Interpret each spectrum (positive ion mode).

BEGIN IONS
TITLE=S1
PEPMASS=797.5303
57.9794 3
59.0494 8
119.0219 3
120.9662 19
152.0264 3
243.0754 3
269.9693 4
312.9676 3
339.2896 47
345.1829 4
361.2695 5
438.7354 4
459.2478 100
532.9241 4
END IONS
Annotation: Ion formula probably C42H79NaO10P+.
Annotated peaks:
459.2478 C21H41NaO7P+
339.2896 C21H39O3+
59.0494 C3H7O+

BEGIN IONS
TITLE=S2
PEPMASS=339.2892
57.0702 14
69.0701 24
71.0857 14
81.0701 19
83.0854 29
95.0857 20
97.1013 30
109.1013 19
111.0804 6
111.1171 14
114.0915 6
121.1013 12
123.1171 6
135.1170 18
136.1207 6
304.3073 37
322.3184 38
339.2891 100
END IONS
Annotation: Composition C21H39O3+; not identified further. Likely class: Glycerolipids. Possibly formed in the source.
Annotated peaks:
339.2891 C21H39O3+ (precursor)
135.1170 C10H15+
123.1171 C9H15+
121.1013 C9H13+
111.1171 C8H15+
111.0804 C7H11O+
109.1013 C8H13+
97.1013 C7H13+
95.0857 C7H11+
83.0854 C6H11+
81.0701 C6H9+
71.0857 C5H11+
69.0701 C5H9+
57.0702 C4H9+

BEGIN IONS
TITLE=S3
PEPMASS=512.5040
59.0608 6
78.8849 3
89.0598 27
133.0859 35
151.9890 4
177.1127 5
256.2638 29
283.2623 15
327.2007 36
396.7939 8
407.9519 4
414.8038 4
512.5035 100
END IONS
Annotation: By mass alone: 133.0859 C6H13O3+, 89.0598 C4H9O2+, 59.0608 C2H7N2+. Often a marker: 133.0859 (polyethylene glycol unit), 89.0598 (polyethylene glycol unit); isomers are possible.

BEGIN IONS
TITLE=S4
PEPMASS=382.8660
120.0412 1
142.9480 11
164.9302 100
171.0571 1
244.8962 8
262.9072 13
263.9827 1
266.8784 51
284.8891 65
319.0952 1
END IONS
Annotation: Likely inorganic or metal-containing ion.

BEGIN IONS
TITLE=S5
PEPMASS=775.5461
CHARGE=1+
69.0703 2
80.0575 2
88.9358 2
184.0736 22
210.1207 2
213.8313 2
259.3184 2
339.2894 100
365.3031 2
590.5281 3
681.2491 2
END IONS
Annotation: Ion formula probably C42H80O10P+. A better scan would help confirm this.
Annotated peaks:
339.2894 C21H39O3+
184.0736 C9H12O4+•

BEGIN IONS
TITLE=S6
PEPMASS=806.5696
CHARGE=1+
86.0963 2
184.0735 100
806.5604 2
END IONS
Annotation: C46H81NO8P+; most likely C46H80NO8P as [M+H]+. No structure assigned. Likely class: Glycerophospholipids.
Annotated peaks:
184.0735 C5H15NO4P+

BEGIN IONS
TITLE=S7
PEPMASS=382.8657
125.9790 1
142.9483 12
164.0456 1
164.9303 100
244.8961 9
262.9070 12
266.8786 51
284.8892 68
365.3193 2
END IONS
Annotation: Likely inorganic or metal-containing ion.

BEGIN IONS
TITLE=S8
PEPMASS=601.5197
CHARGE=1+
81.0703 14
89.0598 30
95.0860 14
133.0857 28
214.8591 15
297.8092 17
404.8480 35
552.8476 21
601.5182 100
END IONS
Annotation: Ion formula probably C39H69O4+. A better scan would help confirm this.

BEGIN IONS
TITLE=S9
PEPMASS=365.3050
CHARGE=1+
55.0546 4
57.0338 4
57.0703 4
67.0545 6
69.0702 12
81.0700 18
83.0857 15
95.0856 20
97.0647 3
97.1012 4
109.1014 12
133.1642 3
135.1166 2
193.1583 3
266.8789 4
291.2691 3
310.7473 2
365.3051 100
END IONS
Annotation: Ion formula probably C23H41O3+.
Annotated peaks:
365.3051 C23H41O3+ (precursor)
291.2691 C20H35O+ (loss of C3H6O2)
193.1583 C13H21O+
135.1166 C10H15+
109.1014 C8H13+
97.1012 C7H13+
97.0647 C6H9O+
95.0856 C7H11+
83.0857 C6H11+
81.0700 C6H9+
69.0702 C5H9+
67.0545 C5H7+
57.0703 C4H9+
57.0338 C3H5O+
55.0546 C4H7+

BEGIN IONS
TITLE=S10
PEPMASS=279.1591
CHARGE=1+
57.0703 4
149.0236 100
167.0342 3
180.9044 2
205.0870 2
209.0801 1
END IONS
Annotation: Tentatively MEHP, CCCCC(CC)COC(=O)c1ccccc1C(=O)O (C16H22O4, [M+H]+). Likely class: Benzene and substituted derivatives.
Annotated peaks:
149.0236 C8H5O3+
57.0703 C4H9+
Structure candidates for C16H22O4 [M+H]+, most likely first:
MEHP, CCCCC(CC)COC(=O)c1ccccc1C(=O)O, p=65%
Octyl hydrogen phthalate, CCCCCCCCOC(=O)c1ccccc1C(=O)O, p=4%
none of these, p=31%

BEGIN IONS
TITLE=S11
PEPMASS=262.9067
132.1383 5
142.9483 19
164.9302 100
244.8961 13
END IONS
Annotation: Likely inorganic or metal-containing ion.

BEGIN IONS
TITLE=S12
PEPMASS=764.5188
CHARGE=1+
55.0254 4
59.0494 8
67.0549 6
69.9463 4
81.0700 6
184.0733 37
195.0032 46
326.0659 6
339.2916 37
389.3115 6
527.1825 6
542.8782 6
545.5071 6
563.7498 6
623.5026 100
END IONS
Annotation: Composition C43H75NO8P+; not identified further.

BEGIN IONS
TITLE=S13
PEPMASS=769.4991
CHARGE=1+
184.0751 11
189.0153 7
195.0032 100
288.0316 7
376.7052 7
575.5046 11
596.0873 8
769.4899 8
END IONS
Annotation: C40H75NaO10P+; most likely C40H75O10P as [M+Na]+. No structure assigned. Likely class: Glycerophospholipids.
Annotated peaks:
575.5046 C37H67O4+
195.0032 C3H9NaO6P+

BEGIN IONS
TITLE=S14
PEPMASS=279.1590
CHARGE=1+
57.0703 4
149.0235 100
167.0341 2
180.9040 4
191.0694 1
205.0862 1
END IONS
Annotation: Tentatively MEHP, CCCCC(CC)COC(=O)c1ccccc1C(=O)O (C16H22O4, [M+H]+). Likely class: Benzene and substituted derivatives.
Annotated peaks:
149.0235 C8H5O3+
Structure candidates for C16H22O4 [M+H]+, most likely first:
MEHP, CCCCC(CC)COC(=O)c1ccccc1C(=O)O, p=65%
Octyl hydrogen phthalate, CCCCCCCCOC(=O)c1ccccc1C(=O)O, p=4%
none of these, p=31%

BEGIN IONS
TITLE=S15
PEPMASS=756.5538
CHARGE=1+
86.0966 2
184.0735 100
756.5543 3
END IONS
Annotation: C42H79NO8P+; most likely C42H78NO8P as [M+H]+. No structure assigned. Likely class: Glycerophospholipids.
Annotated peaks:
756.5543 C42H79NO8P+ (precursor)
184.0735 C5H15NO4P+

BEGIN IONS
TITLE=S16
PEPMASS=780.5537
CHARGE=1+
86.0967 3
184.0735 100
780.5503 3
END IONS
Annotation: Likely the lipid PC 36:5 (C44H78NO8P, [M+H]+).
Annotated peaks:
780.5503 C44H79NO8P+ (precursor)
184.0735 C5H15NO4P+

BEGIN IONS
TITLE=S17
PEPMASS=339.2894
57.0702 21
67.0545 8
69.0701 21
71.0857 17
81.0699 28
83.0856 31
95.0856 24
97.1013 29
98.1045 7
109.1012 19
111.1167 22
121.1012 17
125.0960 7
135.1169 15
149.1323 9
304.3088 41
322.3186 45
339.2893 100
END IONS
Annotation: Composition C21H39O3+; not identified further. Possibly formed in the source.
Annotated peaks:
339.2893 C21H39O3+ (precursor)
149.1323 C11H17+
135.1169 C10H15+
125.0960 C8H13O+
121.1012 C9H13+
111.1167 C8H15+
109.1012 C8H13+
97.1013 C7H13+
95.0856 C7H11+
83.0856 C6H11+
81.0699 C6H9+
71.0857 C5H11+
69.0701 C5H9+
67.0545 C5H7+
57.0702 C4H9+

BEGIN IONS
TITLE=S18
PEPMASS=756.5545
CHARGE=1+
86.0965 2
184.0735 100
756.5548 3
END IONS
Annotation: C42H79NO8P+; most likely C42H78NO8P as [M+H]+. No structure assigned. Likely class: Glycerophospholipids.
Annotated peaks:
756.5548 C42H79NO8P+ (precursor)
184.0735 C5H15NO4P+

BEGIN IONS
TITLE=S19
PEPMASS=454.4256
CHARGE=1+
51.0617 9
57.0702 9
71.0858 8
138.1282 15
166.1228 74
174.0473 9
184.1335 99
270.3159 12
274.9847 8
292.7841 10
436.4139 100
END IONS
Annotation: Tentatively 10-(octadecylamino)-10-oxodecanoic acid, CCCCCCCCCCCCCCCCCCNC(=O)CCCCCCCCC(=O)O or a related isomer (C28H55NO3, [M+H]+). Likely class: Fatty Acyls.
Annotated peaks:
436.4139 C28H54NO2+ (loss of H2O)
270.3159 C18H40N+
184.1335 C10H18NO2+
166.1228 C10H16NO+
138.1282 C9H16N+
71.0858 C5H11+
57.0702 C4H9+
Structure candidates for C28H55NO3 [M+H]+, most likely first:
10-(octadecylamino)-10-oxodecanoic acid, CCCCCCCCCCCCCCCCCCNC(=O)CCCCCCCCC(=O)O, p=70%
none of these, p=30%

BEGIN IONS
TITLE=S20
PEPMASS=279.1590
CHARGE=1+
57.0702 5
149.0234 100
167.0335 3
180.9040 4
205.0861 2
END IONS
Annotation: C16H23O4+; most likely C16H22O4 as [M+H]+. No structure assigned. Likely class: Benzene and substituted derivatives.
Annotated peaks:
149.0234 C8H5O3+
57.0702 C4H9+
Structure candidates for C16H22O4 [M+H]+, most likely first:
Dibutyl phthalate, CCCCOC(=O)c1ccccc1C(=O)OCCCC, p=47%
Octyl hydrogen phthalate, CCCCCCCCOC(=O)c1ccccc1C(=O)O, p=11%
Diisobutyl phthalate, CC(C)COC(=O)c1ccccc1C(=O)OCC(C)C, p=6%
Butyl isobutyl phthalate, CCCCOC(=O)c1ccccc1C(=O)OCC(C)C, p=5%
none of these, p=31%

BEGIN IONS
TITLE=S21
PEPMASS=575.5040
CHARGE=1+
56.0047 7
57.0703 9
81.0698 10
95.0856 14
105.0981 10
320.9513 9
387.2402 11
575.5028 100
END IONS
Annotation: Ion formula probably C37H67O4+.

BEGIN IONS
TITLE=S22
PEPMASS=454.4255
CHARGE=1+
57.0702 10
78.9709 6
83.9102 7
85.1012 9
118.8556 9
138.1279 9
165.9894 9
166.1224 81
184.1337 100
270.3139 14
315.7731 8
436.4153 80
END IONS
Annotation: Tentatively 10-(octadecylamino)-10-oxodecanoic acid, CCCCCCCCCCCCCCCCCCNC(=O)CCCCCCCCC(=O)O or a related isomer (C28H55NO3, [M+H]+). Likely class: Fatty Acyls.
Annotated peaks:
436.4153 C28H54NO2+ (loss of H2O)
184.1337 C10H18NO2+
166.1224 C10H16NO+
138.1279 C9H16N+
85.1012 C6H13+
57.0702 C4H9+
Structure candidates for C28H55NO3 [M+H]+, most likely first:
10-(octadecylamino)-10-oxodecanoic acid, CCCCCCCCCCCCCCCCCCNC(=O)CCCCCCCCC(=O)O, p=69%
none of these, p=31%

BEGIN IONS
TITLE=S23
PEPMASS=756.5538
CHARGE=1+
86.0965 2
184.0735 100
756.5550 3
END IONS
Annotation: C42H79NO8P+; most likely C42H78NO8P as [M+H]+. No structure assigned.
Annotated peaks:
756.5550 C42H79NO8P+ (precursor)
184.0735 C5H15NO4P+

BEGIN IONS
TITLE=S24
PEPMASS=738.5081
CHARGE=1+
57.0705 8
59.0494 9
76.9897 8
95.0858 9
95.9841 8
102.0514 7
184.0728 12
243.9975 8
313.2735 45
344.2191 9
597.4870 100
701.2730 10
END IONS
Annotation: Composition C41H73NO8P+; not identified further.

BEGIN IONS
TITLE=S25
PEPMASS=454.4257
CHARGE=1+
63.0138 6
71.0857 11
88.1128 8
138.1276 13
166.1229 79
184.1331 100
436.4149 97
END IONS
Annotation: Tentatively 10-(octadecylamino)-10-oxodecanoic acid, CCCCCCCCCCCCCCCCCCNC(=O)CCCCCCCCC(=O)O or a related isomer (C28H55NO3, [M+H]+).
Annotated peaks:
436.4149 C28H54NO2+ (loss of H2O)
184.1331 C10H18NO2+
166.1229 C10H16NO+
138.1276 C9H16N+
88.1128 C5H14N+
71.0857 C5H11+
Structure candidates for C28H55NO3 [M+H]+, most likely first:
10-(octadecylamino)-10-oxodecanoic acid, CCCCCCCCCCCCCCCCCCNC(=O)CCCCCCCCC(=O)O, p=69%
none of these, p=31%

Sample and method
Species: Homo sapiens
MS platform: Thermo Q Exactive Orbitrap
Study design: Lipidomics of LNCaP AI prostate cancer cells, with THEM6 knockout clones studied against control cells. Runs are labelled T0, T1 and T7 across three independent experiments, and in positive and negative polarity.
Material: LNCaP AI cells
Method: positive polarity, reversed-phase C18
Extract: butanol-methanol (1:1)
Strain: LNCaP AI
This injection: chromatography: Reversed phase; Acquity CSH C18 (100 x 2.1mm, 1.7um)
Data set: THEM6-mediated lipid remodelling sustains stress resistance in cancer
